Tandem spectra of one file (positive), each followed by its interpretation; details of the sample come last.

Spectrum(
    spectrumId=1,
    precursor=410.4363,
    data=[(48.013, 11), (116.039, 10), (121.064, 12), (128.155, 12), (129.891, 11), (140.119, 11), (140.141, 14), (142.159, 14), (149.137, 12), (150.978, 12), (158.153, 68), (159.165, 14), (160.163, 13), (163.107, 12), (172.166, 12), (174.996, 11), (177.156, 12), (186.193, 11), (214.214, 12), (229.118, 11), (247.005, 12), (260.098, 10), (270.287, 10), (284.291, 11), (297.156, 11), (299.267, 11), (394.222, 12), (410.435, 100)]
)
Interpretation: Best ion formula, uncertain: C27H56NO+. A better scan would help confirm this. Much of the strong signal is not assigned to this ion. Eluted at 11.5 min.

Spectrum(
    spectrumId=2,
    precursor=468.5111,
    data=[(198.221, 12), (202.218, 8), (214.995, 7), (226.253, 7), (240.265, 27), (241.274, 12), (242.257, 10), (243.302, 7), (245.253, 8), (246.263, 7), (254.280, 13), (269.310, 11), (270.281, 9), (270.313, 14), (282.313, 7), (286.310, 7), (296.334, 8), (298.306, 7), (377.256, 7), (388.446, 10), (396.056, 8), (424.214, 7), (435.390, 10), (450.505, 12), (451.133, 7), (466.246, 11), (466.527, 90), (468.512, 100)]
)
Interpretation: Best ion formula, uncertain: C31H66NO+. A better scan would help confirm this. Eluted at 12.7 min.

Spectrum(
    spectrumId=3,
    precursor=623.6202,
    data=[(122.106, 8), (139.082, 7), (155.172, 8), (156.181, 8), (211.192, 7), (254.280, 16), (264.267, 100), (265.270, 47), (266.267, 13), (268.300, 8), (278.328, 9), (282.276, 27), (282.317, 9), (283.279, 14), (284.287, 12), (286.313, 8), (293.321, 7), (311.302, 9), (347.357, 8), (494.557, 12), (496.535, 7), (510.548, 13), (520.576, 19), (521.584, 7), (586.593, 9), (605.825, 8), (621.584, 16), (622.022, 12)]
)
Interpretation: Best ion formula, uncertain: C40H80NO3+. What was isolated is the M+1 isotope of that ion. Eluted at 12.7 min.

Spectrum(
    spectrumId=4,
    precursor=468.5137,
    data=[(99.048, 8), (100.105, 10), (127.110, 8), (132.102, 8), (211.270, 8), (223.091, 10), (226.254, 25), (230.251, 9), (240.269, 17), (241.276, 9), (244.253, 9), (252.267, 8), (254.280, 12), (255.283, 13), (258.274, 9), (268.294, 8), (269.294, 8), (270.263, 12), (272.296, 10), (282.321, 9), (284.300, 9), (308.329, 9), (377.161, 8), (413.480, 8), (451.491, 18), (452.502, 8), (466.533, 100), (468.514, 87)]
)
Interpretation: Best ion formula, uncertain: C31H66NO+. Eluted at 12.7 min.

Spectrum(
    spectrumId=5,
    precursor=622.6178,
    data=[(109.097, 6), (161.135, 6), (163.132, 7, "C8H19O3+"), (252.266, 17), (253.270, 13), (254.278, 8), (254.315, 7), (256.252, 10), (263.285, 7), (264.270, 100, "C18H34N+"), (265.273, 26), (266.268, 6), (281.230, 7), (282.282, 27), (282.315, 11, "C19H40N+"), (283.287, 7), (334.319, 5), (341.385, 7), (422.398, 6, "C27H52NO2+"), (492.560, 7), (510.549, 12), (510.580, 8), (520.597, 11), (521.591, 6), (553.329, 8), (585.490, 6), (620.606, 10), (620.652, 5)]
)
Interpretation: Likely formula C40H79NO3 ([M+H]+, ion C40H80NO3+). Class: Sphingolipids. A better scan would help confirm this. Eluted at 12.8 min.

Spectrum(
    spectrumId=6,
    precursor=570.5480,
    data=[(109.078, 9), (122.081, 8, "C4H12NO3+"), (154.876, 7), (189.223, 8), (193.013, 8), (219.114, 8), (226.251, 8), (227.251, 9), (232.977, 8), (243.258, 7), (254.278, 17), (269.297, 8), (282.316, 17, "C19H40N+"), (284.270, 11), (300.872, 9), (301.199, 8), (307.225, 9), (311.295, 100, "C20H39O2+"), (311.339, 17), (312.300, 33), (313.299, 10), (328.179, 7), (372.387, 8), (384.335, 9), (517.626, 9), (554.531, 8), (568.533, 8), (568.584, 42)]
)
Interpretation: Best ion formula, uncertain: C35H72NO4+. A better scan would help confirm this. Eluted at 13.0 min.

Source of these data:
Study organism: Pseudomonas aeruginosa group
MS platform: maXis
Study design: Sputum samples from people with cystic fibrosis, healthy controls and a control group were grown in artificial media mimicking the CF lung at different pH values. The design tests how medium pH affects the metabolome of the resulting cultures. Raw sputum samples are also included.
Setting: pH 8
Material: sputum culture in artificial CF medium
Data set: WinCF pH Experiments
MassIVE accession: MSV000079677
